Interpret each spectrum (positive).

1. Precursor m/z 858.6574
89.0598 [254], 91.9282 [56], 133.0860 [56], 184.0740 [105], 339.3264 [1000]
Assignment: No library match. No formula scored well. Fragments with one fitting formula: 133.0860 C6H13O3+, 89.0598 C4H9O2+. Commonly read as 89.0598 (polyethylene glycol unit), though other structures fit. RT = 7.3 min

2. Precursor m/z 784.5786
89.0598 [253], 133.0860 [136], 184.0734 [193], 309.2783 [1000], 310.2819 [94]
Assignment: C40H82NO13+; most likely C40H78O13 as [M+NH4]+. No structure assigned. A better scan would help confirm this. RT = 6.6 min.
Chance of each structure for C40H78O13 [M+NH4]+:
  CCCCCCCCC=CCCCCCCCC(=O)OCCOCCOCCOCCOCCOCCOCCOCCOCCOCCOCCO (in silico) 0.18
  other 0.82
Peaks:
  m/z 309.2783 C20H37O2+
  m/z 184.0734 C9H12O4+•
  m/z 133.0860 C6H13O3+
  m/z 89.0598 C4H9O2+

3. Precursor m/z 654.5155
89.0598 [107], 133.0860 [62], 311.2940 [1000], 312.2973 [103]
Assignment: [M+NH4]+ of C34H68O10; probably CCCCCCCCCCCCCCCCCC(=O)OCCOCCOCCOCCOCCOCCOCCOCCO or a near isomer. Class: Fatty Acyls. RT = 7.0 min.
Chance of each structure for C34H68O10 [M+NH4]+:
  CCCCCCCCCCCCCCCCCC(=O)OCCOCCOCCOCCOCCOCCOCCOCCO 0.74
  other 0.26
Peaks:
  m/z 311.2940 C20H39O2+

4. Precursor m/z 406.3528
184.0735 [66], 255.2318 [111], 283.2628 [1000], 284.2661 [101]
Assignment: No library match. Ranked ion formulas (unconfirmed): C22H48NO5+ 0.08. RT = 6.6 min

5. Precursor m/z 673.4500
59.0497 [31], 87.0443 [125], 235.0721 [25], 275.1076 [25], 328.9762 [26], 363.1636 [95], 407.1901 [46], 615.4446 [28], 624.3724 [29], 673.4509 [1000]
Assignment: Tentative composition C34H66NaO11+. This ion alone may not settle the call. RT = 7.0 min.
Peaks:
  m/z 673.4509 precursor
  m/z 615.4446 C32H64NaO9+ (loss of C2H2O2)
  m/z 407.1901 C16H32NaO10+
  m/z 363.1636 C14H28NaO9+
  m/z 87.0443 C4H7O2+
  m/z 59.0497 C3H7O+

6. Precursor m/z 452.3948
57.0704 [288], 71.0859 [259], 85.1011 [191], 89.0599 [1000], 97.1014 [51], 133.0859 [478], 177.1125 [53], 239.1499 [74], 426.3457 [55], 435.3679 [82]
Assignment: [M+NH4]+ of C24H50O6; a weak lead is CCCCCCCCCCCCCCOCCOCCOCCOCCOCCO or something close to it. Class: Organooxygen compounds. RT = 6.4 min.
Chance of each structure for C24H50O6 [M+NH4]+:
  CCCCCCCCCCCCCCOCCOCCOCCOCCOCCO 0.53
  other 0.47
Peaks:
  m/z 435.3679 C24H51O6+ (loss of NH3)
  m/z 239.1499 C10H23O6+
  m/z 97.1014 C7H13+
  m/z 85.1011 C6H13+
  m/z 71.0859 C5H11+
  m/z 57.0704 C4H9+

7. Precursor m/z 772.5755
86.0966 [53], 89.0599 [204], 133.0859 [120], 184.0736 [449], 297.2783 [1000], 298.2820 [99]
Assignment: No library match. No formula scored well. Fragments with one fitting formula: 133.0859 C6H13O3+, 89.0599 C4H9O2+, 86.0966 C5H12N+. Commonly read as 89.0599 (polyethylene glycol unit), though other structures fit. RT = 6.7 min

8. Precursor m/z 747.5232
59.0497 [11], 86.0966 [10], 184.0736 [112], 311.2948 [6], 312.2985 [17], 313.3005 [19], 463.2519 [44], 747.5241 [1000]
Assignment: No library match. No formula scored well. Fragments with one fitting formula: 86.0966 C5H12N+, 59.0497 C3H7O+. RT = 6.9 min

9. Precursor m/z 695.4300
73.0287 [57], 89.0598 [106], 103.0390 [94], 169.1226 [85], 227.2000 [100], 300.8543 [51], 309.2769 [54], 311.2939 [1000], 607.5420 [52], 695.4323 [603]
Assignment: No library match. No formula scored well. Fragments with one fitting formula: 169.1226 C10H17O2+, 103.0390 C4H7O3+, 89.0598 C4H9O2+, 73.0287 C3H5O2+. RT = 7.0 min

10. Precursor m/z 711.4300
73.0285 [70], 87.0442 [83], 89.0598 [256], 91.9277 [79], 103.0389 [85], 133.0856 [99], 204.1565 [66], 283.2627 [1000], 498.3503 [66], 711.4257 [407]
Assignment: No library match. Ranked ion formulas (unconfirmed): C38H63O12+ 0.20. Fragments with one fitting formula: 133.0856 C6H13O3+, 103.0389 C4H7O3+, 89.0598 C4H9O2+, 87.0442 C4H7O2+, 73.0285 C3H5O2+. Commonly read as 89.0598 (polyethylene glycol unit), though other structures fit. RT = 6.6 min

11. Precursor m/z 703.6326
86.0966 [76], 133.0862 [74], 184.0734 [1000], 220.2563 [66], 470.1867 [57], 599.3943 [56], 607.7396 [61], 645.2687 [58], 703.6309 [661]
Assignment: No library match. No formula scored well. Fragments with one fitting formula: 133.0862 C6H13O3+, 86.0966 C5H12N+. RT = 7.1 min

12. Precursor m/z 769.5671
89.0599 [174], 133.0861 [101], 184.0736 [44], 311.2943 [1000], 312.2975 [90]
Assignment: [M+H]+ of C40H80O13; a weak lead is CCCCCCCCCCCCCCCCCC(=O)OCCOCCOCCOCCOCCOCCOCCOCCOCCOCCOCCO or something close to it. RT = 6.9 min.
Chance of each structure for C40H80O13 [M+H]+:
  CCCCCCCCCCCCCCCCCC(=O)OCCOCCOCCOCCOCCOCCOCCOCCOCCOCCOCCO 0.67
  other 0.33
Peaks:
  m/z 311.2943 C20H39O2+
  m/z 133.0861 C6H13O3+
  m/z 89.0599 C4H9O2+

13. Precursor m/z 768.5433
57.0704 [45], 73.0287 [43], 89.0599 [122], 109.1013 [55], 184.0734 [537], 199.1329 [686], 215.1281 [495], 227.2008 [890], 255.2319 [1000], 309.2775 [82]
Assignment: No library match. No formula scored well. Fragments with one fitting formula: 109.1013 C8H13+, 89.0599 C4H9O2+. RT = 6.7 min

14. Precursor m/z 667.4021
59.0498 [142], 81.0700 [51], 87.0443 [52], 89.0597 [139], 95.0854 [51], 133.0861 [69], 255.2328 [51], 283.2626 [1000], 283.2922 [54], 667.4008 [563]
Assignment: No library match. No formula scored well. Fragments with one fitting formula: 133.0861 C6H13O3+, 95.0854 C7H11+, 89.0597 C4H9O2+, 87.0443 C4H7O2+, 81.0700 C6H9+. RT = 6.6 min

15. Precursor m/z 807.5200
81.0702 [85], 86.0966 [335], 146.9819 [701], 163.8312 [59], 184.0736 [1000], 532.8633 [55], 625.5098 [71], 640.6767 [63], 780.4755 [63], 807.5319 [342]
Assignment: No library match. No formula scored well. Fragments with one fitting formula: 86.0966 C5H12N+, 81.0702 C6H9+. RT = 6.9 min

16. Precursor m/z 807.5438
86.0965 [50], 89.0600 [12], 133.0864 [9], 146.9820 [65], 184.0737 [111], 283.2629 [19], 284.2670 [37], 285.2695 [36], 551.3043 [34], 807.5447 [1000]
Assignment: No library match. No formula scored well. Fragments with one fitting formula: 133.0864 C6H13O3+, 89.0600 C4H9O2+, 86.0965 C5H12N+. RT = 6.5 min

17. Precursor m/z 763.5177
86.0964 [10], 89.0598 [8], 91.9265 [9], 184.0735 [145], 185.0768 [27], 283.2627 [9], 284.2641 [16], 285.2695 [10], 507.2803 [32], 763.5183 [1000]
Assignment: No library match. No formula scored well. Fragments with one fitting formula: 89.0598 C4H9O2+, 86.0964 C5H12N+. RT = 6.5 min

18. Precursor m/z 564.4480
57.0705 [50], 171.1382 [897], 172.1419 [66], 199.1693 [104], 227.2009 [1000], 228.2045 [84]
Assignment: [M+NH4]+ of C30H58O8; probably CCCCCCCCCCCC(=O)OCCOCCOCCOCCOCCOC(=O)CCCCCCC or a near isomer. Class: Glycerolipids. RT = 7.3 min.
Chance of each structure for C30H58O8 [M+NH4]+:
  CCCCCCCCCCCC(=O)OCCOCCOCCOCCOCCOC(=O)CCCCCCC 0.72
  CCCCCCCCCCCC(=O)OCCOCCOCCOCCOCCOC(=O)C(CC)CCCC 0.07
  other 0.21
Peaks:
  m/z 227.2009 C14H27O2+
  m/z 199.1693 C12H23O2+
  m/z 171.1382 C10H19O2+
  m/z 57.0705 C4H9+

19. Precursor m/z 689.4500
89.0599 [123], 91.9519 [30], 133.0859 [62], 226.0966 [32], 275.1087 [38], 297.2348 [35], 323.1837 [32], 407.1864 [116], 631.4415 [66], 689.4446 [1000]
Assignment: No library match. No formula scored well. Fragments with one fitting formula: 133.0859 C6H13O3+, 89.0599 C4H9O2+. Commonly read as 133.0859 (polyethylene glycol unit), 89.0599 (polyethylene glycol unit), though other structures fit. RT = 6.6 min

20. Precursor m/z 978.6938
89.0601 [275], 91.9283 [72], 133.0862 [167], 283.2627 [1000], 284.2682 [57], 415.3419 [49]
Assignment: C48H100NO18+; most likely C48H96O18 as [M+NH4]+. No structure assigned. RT = 6.5 min.
Chance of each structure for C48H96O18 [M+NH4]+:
  CCCCCCCCCCCCCCCC(=O)OCCOCCOCCOCCOCCOCCOCCOCCOCCOCCOCCOCCOCCOCCOCCOCCO (in silico) 0.22
  other 0.78
Peaks:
  m/z 415.3419 C24H47O5+
  m/z 283.2627 C18H35O2+
  m/z 133.0862 C6H13O3+
  m/z 89.0601 C4H9O2+

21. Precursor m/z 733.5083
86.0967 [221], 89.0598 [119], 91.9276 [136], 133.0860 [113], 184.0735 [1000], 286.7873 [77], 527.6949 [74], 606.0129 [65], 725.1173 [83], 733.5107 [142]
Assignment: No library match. No formula scored well. Fragments with one fitting formula: 133.0860 C6H13O3+, 89.0598 C4H9O2+, 86.0967 C5H12N+. RT = 6.7 min

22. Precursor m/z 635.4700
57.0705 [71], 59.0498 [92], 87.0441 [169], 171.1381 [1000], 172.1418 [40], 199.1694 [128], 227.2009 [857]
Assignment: Tentative composition C34H67O10+. RT = 7.2 min.
Chance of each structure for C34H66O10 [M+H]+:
  CCCCCCCCCCCC(=O)OCCOCCOCCOCCOCCOCCOCCOC(=O)CCCCCCC 0.44
  other 0.56
Peaks:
  m/z 227.2009 C14H27O2+
  m/z 199.1694 C12H23O2+
  m/z 171.1381 C10H19O2+
  m/z 87.0441 C4H7O2+
  m/z 59.0498 C3H7O+
  m/z 57.0705 C4H9+

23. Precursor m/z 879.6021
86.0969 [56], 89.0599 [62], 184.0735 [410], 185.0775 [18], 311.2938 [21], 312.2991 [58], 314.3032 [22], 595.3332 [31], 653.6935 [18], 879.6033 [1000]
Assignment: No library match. No formula scored well. Fragments with one fitting formula: 89.0599 C4H9O2+, 86.0969 C5H12N+. Commonly read as 89.0599 (polyethylene glycol unit), though other structures fit. RT = 6.9 min

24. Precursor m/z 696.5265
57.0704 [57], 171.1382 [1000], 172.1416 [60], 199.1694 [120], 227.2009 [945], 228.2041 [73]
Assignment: [M+NH4]+ of C36H70O11; a weak lead is CCCCCCCCCCCC(=O)OCCOCCOCCOCCOCCOCCOCCOCCOC(=O)CCCCCCC or something close to it. Class: Fatty Acyls. RT = 7.2 min.
Chance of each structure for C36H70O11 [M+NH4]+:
  CCCCCCCCCCCC(=O)OCCOCCOCCOCCOCCOCCOCCOCCOC(=O)CCCCCCC 0.60
  CCCCCCCCCCCC(=O)OCCOCCOCCOCCOCCOCCOCCOCCOC(=O)C(CC)CCCC 0.13
  other 0.27
Peaks:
  m/z 227.2009 C14H27O2+
  m/z 199.1694 C12H23O2+
  m/z 171.1382 C10H19O2+
  m/z 57.0704 C4H9+

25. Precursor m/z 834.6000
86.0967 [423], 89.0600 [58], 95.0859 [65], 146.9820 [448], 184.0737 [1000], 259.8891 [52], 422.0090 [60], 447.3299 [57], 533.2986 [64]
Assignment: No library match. No formula scored well. Fragments with one fitting formula: 95.0859 C7H11+, 89.0600 C4H9O2+, 86.0967 C5H12N+. RT = 7.3 min

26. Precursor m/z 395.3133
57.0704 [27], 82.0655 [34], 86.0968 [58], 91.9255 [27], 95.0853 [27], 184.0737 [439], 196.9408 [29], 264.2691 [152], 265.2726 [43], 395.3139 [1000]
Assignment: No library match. No formula scored well. Fragments with one fitting formula: 95.0853 C7H11+, 86.0968 C5H12N+, 82.0655 C5H8N+. RT = 7.1 min

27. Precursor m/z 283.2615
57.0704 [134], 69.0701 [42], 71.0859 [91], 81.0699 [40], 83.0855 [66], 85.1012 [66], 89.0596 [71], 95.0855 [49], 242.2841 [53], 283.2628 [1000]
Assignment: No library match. No formula scored well. Fragments with one fitting formula: 95.0855 C7H11+, 89.0596 C4H9O2+, 85.1012 C6H13+, 83.0855 C6H11+, 81.0699 C6H9+, 71.0859 C5H11+, 69.0701 C5H9+, 57.0704 C4H9+. Commonly read as 89.0596 (polyethylene glycol unit), though other structures fit. RT = 6.6 min

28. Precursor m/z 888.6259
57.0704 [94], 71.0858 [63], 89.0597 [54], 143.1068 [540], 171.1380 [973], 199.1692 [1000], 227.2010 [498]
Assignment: C44H90NO16+; most likely C44H86O16 as [M+NH4]+. No structure assigned. RT = 6.7 min.
Peaks:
  m/z 227.2010 C14H27O2+
  m/z 199.1692 C12H23O2+
  m/z 171.1380 C10H19O2+
  m/z 143.1068 C8H15O2+
  m/z 89.0597 C4H9O2+
  m/z 71.0858 C5H11+
  m/z 57.0704 C4H9+

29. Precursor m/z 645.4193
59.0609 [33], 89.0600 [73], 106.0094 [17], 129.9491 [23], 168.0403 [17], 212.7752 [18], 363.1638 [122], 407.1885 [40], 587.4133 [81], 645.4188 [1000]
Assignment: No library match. No formula scored well. Fragments with one fitting formula: 168.0403 C6H6N3O3+, 89.0600 C4H9O2+, 59.0609 C2H7N2+. Commonly read as 89.0600 (polyethylene glycol unit), though other structures fit. RT = 6.6 min

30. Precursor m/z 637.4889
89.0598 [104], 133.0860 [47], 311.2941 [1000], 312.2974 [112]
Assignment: [M+H]+ of C34H68O10; a weak lead is CCCCCCCCCCCCCCCCCC(=O)OCCOCCOCCOCCOCCOCCOCCOCCO or something close to it. Class: Fatty Acyls. RT = 7.0 min.
Chance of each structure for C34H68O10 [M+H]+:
  CCCCCCCCCCCCCCCCCC(=O)OCCOCCOCCOCCOCCOCCOCCOCCO 0.64
  other 0.36
Peaks:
  m/z 311.2941 C20H39O2+

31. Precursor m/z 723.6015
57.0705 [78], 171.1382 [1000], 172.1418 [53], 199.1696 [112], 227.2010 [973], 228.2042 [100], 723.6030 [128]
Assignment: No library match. Ranked ion formulas (unconfirmed): C39H84N2O7P+ 0.19; C46H79N2O4+ 0.09. Fragments with one fitting formula: 171.1382 C10H19O2+. RT = 7.1 min

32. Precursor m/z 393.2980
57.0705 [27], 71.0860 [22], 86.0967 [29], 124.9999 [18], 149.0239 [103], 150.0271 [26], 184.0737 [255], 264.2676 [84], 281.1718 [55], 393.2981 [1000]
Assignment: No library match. No formula scored well. Fragments with one fitting formula: 86.0967 C5H12N+, 71.0860 C5H11+. RT = 7.3 min

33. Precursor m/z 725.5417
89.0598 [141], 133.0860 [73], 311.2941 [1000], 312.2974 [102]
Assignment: [M+H]+ of C38H76O12; a weak lead is CCCCCCCCCCCCCCCCCC(=O)OCCOCCOCCOCCOCCOCCOCCOCCOCCOCCO or something close to it. RT = 6.9 min.
Chance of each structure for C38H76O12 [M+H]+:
  CCCCCCCCCCCCCCCCCC(=O)OCCOCCOCCOCCOCCOCCOCCOCCOCCOCCO 0.58
  other 0.42
Peaks:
  m/z 311.2941 C20H39O2+
  m/z 133.0860 C6H13O3+
  m/z 89.0598 C4H9O2+

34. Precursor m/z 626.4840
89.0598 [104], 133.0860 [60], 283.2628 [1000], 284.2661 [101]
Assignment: [M+NH4]+ of C32H64O10; probably CCCCCCCCCCCCCCCC(=O)OCCOCCOCCOCCOCCOCCOCCOCCO or a near isomer. Class: Fatty Acyls. RT = 6.6 min.
Chance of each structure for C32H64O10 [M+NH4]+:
  CCCCCCCCCCCCCCCC(=O)OCCOCCOCCOCCOCCOCCOCCOCCO 0.79
  other 0.21
Peaks:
  m/z 283.2628 C18H35O2+
  m/z 133.0860 C6H13O3+
  m/z 89.0598 C4H9O2+

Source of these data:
Species named by the depositors: Homo sapiens
Mass spectrometer: Q Exactive
Preparation in this study: DDA LC-MS/MS on Q Exactive; plasma (NIST SRM 1950) alone or spiked with PEG or swab extract.
Study design: Evaluation dataset for a computational Kendrick mass filter that removes oligomer (polymer) ions from mass spectra. Runs include plasma reference material, plasma spiked with polyethylene glycol or swab extract, and the polymer and swab extract alone.
Method: DDA, Q Exactive
Dataset: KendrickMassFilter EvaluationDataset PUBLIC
